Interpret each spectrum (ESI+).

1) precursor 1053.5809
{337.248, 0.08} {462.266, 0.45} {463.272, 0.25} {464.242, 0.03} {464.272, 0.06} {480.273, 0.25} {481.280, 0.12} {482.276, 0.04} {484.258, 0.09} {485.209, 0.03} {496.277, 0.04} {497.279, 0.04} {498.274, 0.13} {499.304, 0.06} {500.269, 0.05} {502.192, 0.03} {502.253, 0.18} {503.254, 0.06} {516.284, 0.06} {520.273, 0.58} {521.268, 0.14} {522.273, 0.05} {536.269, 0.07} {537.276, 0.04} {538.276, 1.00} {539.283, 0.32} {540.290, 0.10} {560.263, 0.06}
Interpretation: Ion formula C52H90N2NaO14S2+; adduct and structure open. Some main peaks are unassigned, so the spectrum may be mixed. RT = 3.8 min

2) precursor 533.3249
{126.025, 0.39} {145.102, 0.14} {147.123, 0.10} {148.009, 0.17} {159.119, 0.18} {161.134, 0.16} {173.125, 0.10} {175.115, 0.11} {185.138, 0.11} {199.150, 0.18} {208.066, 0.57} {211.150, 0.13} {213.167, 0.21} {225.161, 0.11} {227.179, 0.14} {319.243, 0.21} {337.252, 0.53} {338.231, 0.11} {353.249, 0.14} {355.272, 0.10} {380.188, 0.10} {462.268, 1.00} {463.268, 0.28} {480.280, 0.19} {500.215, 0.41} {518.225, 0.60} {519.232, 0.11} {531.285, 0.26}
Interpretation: Likely Taurocholic acid, CC(CCC(=O)NCCS(=O)(=O)O)C1CCC2C3C(O)CC4CC(O)CCC4(C)C3CC(O)C12C or a close isomer (C26H45NO7S, [M+NH4]+). Class: Steroids and steroid derivatives. Confidence 0.84. RT = 3.8 min.
Annotated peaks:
  480.280: C26H42NO5S+ loss of 2 H2O + NH3
  463.268: C23H43O7S+ loss of C3H6N2
  462.268: C26H40NO4S+ loss of H9NO3
  355.272: C23H35N2O+
  338.231: C19H32NO4+
  227.179: C17H23+
  225.161: C12H21N2O2+
  213.167: C13H25S+
  211.150: C13H23S+
  199.150: C12H23S+
  175.115: C9H19OS+
  161.134: C12H17+
  159.119: C9H19S+
  145.102: C11H13+
Chance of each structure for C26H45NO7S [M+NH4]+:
  CC(CCC(=O)NCCS(=O)(=O)O)C1CCC2C3(O)CCC4CC(O)CCC4(C)C3CC(O)C12C: 8%
  Taurocholic acid, CC(CCC(=O)NCCS(=O)(=O)O)C1CCC2C3C(O)CC4CC(O)CCC4(C)C3CC(O)C12C: 6%
  CC(CCC(=O)NCCS(=O)(=O)O)C1C(O)CC2C3C(O)CC4CC(O)CCC4(C)C3CCC21C: 4%
  CC(CCC(=O)NCCS(=O)(=O)O)C1CCC2(O)C3C(O)CC4CC(O)CCC4(C)C3CCC12C: 4%
  CC(CCC(=O)NCCS(=O)(=O)O)C1CCC2C3C(O)CC4CC(O)CCC4(C)C3C(O)CC12C: 3%
  none of these: 75%

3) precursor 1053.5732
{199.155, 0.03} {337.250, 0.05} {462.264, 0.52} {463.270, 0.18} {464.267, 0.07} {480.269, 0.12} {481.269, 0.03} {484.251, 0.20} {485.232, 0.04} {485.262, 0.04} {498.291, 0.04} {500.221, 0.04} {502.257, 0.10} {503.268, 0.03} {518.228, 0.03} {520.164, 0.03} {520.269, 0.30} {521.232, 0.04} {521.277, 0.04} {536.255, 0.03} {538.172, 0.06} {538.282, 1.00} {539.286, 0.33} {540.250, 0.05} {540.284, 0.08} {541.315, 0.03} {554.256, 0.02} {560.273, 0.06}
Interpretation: Ion formula C52H90N2NaO14S2+; adduct and structure open. Some main peaks are unassigned, so the spectrum may be mixed. RT = 3.9 min

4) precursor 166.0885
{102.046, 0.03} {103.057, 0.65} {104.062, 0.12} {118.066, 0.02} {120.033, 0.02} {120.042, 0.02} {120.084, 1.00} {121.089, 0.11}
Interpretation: Mass differences fit CH2O2 to 120.084. Ranked ion formulas (unconfirmed): C6H16NO2S+ 0.58. The first would be C6H15NO2S as [M+H]+. Assuming C6H16NO2S+: assigned ions: 120.084 C5H14NS+, 103.057 C5H11S+. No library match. RT = 0.5 min

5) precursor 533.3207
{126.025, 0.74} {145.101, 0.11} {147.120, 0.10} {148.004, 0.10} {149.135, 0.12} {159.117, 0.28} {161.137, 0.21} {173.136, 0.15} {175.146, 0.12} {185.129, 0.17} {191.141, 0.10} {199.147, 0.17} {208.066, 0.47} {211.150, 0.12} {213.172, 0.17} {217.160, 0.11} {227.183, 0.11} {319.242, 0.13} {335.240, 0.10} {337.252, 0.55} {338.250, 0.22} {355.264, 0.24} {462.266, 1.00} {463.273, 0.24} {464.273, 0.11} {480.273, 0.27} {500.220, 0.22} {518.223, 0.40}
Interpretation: Tentatively Taurocholic acid, CC(CCC(=O)NCCS(=O)(=O)O)C1CCC2C3C(O)CC4CC(O)CCC4(C)C3CC(O)C12C or a related isomer (C26H45NO7S, [M+NH4]+). Class: Steroids and steroid derivatives. Confidence 0.56. RT = 3.8 min.
Annotated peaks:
  480.273: C26H42NO5S+ loss of 2 H2O + NH3
  463.273: C23H43O7S+ loss of C3H6N2
  462.266: C26H40NO4S+ loss of H9NO3
  227.183: C14H27S+
  211.150: C13H23S+
  199.147: C15H19+
  191.141: C13H19O+
  185.129: C9H17N2O2+
  175.146: C13H19+
  173.136: C10H21S+
  159.117: C12H15+
  147.120: C8H19S+
  145.101: C11H13+

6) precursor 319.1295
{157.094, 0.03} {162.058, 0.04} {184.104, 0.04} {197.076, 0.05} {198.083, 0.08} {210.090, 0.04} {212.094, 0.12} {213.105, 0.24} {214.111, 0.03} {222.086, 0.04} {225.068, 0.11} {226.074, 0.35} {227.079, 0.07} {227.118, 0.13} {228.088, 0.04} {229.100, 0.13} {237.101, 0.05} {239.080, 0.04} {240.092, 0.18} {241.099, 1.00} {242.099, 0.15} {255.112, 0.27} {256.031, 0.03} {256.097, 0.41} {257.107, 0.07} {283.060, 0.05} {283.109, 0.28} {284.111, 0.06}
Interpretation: Ion formula probably C16H19N2O5+. This ion alone may not settle the call. RT = 3.3 min

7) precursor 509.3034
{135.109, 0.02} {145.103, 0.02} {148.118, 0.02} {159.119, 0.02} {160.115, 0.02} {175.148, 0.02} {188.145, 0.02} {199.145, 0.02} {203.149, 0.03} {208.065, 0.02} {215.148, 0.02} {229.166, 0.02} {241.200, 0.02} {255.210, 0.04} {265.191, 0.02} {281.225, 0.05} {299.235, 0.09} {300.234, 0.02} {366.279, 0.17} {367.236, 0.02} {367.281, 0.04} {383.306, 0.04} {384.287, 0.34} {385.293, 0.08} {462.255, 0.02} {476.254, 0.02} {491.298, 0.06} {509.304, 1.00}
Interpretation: Ion formula probably C27H45N2O5S+. Confidence 0.77. RT = 3.8 min.
Annotated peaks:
  509.304: C27H45N2O5S+ precursor
  384.287: C25H38NO2+
  281.225: C21H29+
  265.191: C15H25N2O2+
  255.210: C19H27+
  241.200: C15H29S+
  199.145: C10H19N2O2+
  188.145: C13H18N+
  175.148: C13H19+
  160.115: C8H18NS+
  159.119: C9H19S+

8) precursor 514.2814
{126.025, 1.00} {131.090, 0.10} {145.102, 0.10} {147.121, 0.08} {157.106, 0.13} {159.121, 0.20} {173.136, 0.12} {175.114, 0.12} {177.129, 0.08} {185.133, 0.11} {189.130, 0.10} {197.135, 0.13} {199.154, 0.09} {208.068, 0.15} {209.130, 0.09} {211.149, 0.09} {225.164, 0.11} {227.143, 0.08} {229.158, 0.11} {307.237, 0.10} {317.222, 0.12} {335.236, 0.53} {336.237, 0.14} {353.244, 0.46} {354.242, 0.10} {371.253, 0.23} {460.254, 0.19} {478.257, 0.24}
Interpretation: C26H44NO7S+; most likely C26H43NO7S as [M+H]+. No structure assigned. Class: Steroids and steroid derivatives. Confidence 0.88. RT = 3.6 min.
Annotated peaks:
  460.254: C26H38NO4S+ loss of 3 H2O
  354.242: C23H32NO2+
  353.244: C24H33O2+
  335.236: C24H31O+
  229.158: C16H21O+
  227.143: C16H19O+
  225.164: C17H21+
  211.149: C16H19+
  209.130: C16H17+
  197.135: C12H21S+
  189.130: C10H21OS+
  185.133: C14H17+
  177.129: C9H21OS+
  175.114: C9H19OS+
  173.136: C10H21S+
  159.121: C9H19S+
  147.121: C8H19S+
  145.102: C11H13+
  131.090: C7H15S+
Chance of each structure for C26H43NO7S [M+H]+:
  CC(CCC(=O)NCCS(=O)(=O)O)C1CCC2C3C(=O)C(O)C4CC(O)CCC4(C)C3CCC12C (in silico): 12%
  7-oxo-taurodeoxycholate, CC(CCC(=O)NCCS(=O)(=O)O)C1CCC2C3C(=O)CC4CC(O)CCC4(C)C3CC(O)C12C: 5%
  none of these: 83%

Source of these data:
Source given for the study: animalia
MS platform: maXis
Preparation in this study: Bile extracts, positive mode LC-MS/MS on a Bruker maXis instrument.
Material: bile
Method: positive mode LC-MS/MS, maXis
Project: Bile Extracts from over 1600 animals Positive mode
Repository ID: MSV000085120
